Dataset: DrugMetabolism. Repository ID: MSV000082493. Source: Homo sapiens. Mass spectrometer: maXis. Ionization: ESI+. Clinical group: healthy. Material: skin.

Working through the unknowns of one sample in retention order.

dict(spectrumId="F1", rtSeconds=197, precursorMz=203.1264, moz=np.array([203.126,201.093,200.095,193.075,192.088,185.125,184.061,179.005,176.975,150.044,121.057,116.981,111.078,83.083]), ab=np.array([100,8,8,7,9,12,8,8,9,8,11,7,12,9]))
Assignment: Best ion formula, uncertain: C10H19O4+. This scan alone may not settle the call.

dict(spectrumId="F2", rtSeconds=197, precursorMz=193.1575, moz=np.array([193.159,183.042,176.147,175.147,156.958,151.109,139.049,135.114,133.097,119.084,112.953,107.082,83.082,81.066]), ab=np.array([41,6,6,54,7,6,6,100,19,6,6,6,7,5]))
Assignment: The ion is C13H21O+. Some main peaks are unassigned, so the spectrum may be mixed.

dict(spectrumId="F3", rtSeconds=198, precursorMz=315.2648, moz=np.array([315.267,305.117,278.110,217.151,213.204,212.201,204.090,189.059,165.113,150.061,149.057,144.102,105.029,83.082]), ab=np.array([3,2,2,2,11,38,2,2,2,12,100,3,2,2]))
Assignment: The ion is C17H35N2O3+. This scan alone may not settle the call. Some main peaks are unassigned, so the spectrum may be mixed.

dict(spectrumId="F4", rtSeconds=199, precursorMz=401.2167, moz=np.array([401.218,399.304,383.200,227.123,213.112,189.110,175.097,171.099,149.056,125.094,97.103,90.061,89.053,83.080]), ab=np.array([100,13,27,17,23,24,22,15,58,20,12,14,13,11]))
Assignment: Best ion formula, uncertain: C20H33O8+. Another ion of the same compound would help confirm this.

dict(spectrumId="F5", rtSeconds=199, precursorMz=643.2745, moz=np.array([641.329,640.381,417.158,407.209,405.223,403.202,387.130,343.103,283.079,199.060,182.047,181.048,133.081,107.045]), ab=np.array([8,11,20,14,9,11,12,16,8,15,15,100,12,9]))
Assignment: Ion C34H43O12+, likely [M+H]+ of C34H42O12; structure open. This scan alone may not settle the call. Confidence 0.90.
Annotated peaks: 181.048 C9H9O4+; 199.060 C9H11O5+; 283.079 C13H15O7+; 343.103 C15H19O9+; 387.130 C17H23O10+; 405.223 C23H33O6+; 407.209 C22H31O7+
Candidates for C34H42O12 [M+H]+, with the chance of each: COc1cc(C(=O)OCC2OC(OC(CCCCc3ccc(O)cc3)CCc3ccc(O)cc3)C(O)C(O)C2O)cc(OC)c1O (in silico): 0.11; not listed: 0.89

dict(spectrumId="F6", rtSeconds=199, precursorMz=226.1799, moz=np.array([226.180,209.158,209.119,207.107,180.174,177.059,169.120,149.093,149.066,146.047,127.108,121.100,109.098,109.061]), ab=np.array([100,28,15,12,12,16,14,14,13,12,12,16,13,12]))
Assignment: Best ion formula, uncertain: C13H24NO2+.

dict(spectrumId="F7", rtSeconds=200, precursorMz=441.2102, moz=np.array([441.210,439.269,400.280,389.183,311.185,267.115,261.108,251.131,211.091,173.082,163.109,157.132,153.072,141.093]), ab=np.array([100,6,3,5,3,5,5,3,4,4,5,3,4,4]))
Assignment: The ion is C20H34NaO9+. This scan alone may not settle the call.

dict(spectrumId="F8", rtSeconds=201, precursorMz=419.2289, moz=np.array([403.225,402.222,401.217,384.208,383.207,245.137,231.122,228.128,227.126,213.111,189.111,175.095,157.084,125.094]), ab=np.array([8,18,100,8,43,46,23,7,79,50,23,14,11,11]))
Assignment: Best ion formula, uncertain: C20H35O9+.
Annotated peaks: 157.084 C8H13O3+; 175.095 C8H15O4+; 189.111 C9H17O4+; 213.111 C11H17O4+; 227.126 C12H19O4+ (loss of C8H16O5); 231.122 C11H19O5+ (loss of C9H16O4); 245.137 C12H21O5+ (loss of C8H14O4); 383.207 C20H31O7+ (loss of 2 H2O); 401.217 C20H33O8+ (loss of H2O)

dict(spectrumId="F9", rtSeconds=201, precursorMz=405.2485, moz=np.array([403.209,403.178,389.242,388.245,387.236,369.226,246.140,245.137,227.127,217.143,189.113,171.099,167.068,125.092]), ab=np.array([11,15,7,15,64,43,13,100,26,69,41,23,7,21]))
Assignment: Best ion formula, uncertain: C20H37O8+.
Annotated peaks: 167.068 C9H11O3+; 171.099 C9H15O3+; 217.143 C11H21O4+ (loss of C9H16O4); 227.127 C12H19O4+ (loss of C8H18O4); 245.137 C12H21O5+ (loss of C8H16O3); 369.226 C20H33O6+ (loss of 2 H2O); 387.236 C20H35O7+ (loss of H2O)

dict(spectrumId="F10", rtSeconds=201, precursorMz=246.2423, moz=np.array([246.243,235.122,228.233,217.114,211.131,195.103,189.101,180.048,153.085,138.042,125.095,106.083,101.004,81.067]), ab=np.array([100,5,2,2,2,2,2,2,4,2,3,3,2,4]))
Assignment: Best ion formula, uncertain: C14H32NO2+. This scan alone may not settle the call.

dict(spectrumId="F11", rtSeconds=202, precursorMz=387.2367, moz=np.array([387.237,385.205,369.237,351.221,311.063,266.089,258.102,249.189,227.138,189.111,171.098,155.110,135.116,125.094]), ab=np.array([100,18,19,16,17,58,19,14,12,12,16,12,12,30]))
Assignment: The ion is C20H35O7+. Another ion of the same compound would help confirm this.

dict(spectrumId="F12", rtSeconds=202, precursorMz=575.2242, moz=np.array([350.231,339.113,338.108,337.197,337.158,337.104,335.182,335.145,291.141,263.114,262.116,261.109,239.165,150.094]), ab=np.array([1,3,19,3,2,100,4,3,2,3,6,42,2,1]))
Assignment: Best ion formula, uncertain: C31H36NaO9+. Confidence 0.60.

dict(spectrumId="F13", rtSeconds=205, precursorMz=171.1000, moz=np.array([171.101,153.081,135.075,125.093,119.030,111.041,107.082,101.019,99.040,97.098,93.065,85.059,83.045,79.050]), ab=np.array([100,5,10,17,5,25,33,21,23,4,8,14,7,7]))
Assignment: The ion is C9H15O3+. This scan alone may not settle the call.

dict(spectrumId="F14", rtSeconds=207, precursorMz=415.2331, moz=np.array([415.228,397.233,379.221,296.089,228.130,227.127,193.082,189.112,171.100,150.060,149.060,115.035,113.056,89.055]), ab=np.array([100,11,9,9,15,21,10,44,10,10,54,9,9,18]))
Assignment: The ion is C21H35O8+. This scan alone may not settle the call.

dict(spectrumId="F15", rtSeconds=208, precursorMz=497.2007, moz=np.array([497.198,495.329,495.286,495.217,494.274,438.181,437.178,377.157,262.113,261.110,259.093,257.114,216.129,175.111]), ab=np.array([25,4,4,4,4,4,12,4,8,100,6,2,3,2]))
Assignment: Best ion formula, uncertain: C22H34NaO11+. This scan alone may not settle the call. Confidence 0.73.
